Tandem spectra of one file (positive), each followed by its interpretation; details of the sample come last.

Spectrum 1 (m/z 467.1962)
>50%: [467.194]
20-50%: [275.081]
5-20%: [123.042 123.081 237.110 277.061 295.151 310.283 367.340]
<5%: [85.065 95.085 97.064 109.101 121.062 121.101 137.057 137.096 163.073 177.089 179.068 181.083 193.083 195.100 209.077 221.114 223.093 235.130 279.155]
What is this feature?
Small ions: 137.096 C9H13O+, 121.101 C9H13+, 109.101 C8H13+, 97.064 C6H9O+, 95.085 C7H11+, 85.065 C5H9O+. No formula scored well. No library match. Eluted at 651 s.

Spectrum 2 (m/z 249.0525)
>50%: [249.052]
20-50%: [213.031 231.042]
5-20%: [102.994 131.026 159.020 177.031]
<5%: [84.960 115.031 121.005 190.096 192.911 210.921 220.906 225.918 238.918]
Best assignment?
Reads as calcium adduct ion (CaC7H15NO6+). Eluted at 897 s.

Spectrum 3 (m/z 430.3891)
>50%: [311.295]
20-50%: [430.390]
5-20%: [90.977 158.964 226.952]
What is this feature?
[M]+ of C25H52NO4; a weak lead is bis(2-hydroxyethyl)-methyl-(2-octadecanoyloxyethyl)azanium, CCCCCCCCCCCCCCCCCC(=O)OCC[N+](C)(CCO)CCO or something close to it. Eluted at 703 s.
Ranked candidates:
bis(2-hydroxyethyl)-methyl-(2-octadecanoyloxyethyl)azanium, CCCCCCCCCCCCCCCCCC(=O)OCC[N+](C)(CCO)CCO as [M]+ 0.56
2-(2-prop-2-enoxyethoxy)ethyl octadecanoate, C=CCOCCOCCOC(=O)CCCCCCCCCCCCCCCCC as [M+NH4]+ 0.04
2-[2-[2-(methylamino)ethoxy]ethoxy]ethyl octadecanoate, CCCCCCCCCCCCCCCCCC(=O)OCCOCCOCCNC as [M+H]+ 0.03
not listed 0.37
Peak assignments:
m/z 311.295 C20H39O2+
m/z 430.390 precursor

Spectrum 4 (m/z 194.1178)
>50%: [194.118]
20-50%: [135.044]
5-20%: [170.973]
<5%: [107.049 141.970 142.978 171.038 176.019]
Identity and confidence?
Ion formula probably C11H16NO2+. This spectrum alone may not be enough to confirm it. Eluted at 823 s.
Peak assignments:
m/z 107.049 C7H7O+
m/z 135.044 C8H7O2+
m/z 194.118 precursor

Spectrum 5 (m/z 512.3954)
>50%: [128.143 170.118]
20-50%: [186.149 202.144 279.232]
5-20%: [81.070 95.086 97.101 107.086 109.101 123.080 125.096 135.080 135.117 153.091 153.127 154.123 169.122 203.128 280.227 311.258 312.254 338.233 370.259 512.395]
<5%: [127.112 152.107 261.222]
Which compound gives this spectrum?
Ion C29H54NO6+, likely [M+H]+ of C29H53NO6; structure open. Eluted at 649 s.
Peak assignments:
m/z 81.070 C6H9+
m/z 95.086 C7H11+
m/z 97.101 C7H13+
m/z 107.086 C8H11+
m/z 109.101 C8H13+
m/z 125.096 C8H13O+
m/z 127.112 C8H15O+
m/z 128.143 C8H18N+
m/z 135.080 C9H11O+
m/z 135.117 C10H15+
m/z 152.107 C9H14NO+
m/z 153.091 C9H13O2+
m/z 153.127 C10H17O+
m/z 154.123 C9H16NO+
m/z 169.122 C10H17O2+
m/z 170.118 C9H16NO2+
m/z 186.149 C10H20NO2+
m/z 202.144 C10H20NO3+
m/z 203.128 C10H19O4+
m/z 261.222 C18H29O+
m/z 279.232 C18H31O2+
m/z 280.227 C17H30NO2+
m/z 311.258 C19H35O3+
m/z 312.254 C18H34NO3+
m/z 338.233 C19H32NO4+
m/z 370.259 C20H36NO5+
m/z 512.395 precursor

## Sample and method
Source given for the study: environmental samples
Acquired on: Q Exactive
Extract: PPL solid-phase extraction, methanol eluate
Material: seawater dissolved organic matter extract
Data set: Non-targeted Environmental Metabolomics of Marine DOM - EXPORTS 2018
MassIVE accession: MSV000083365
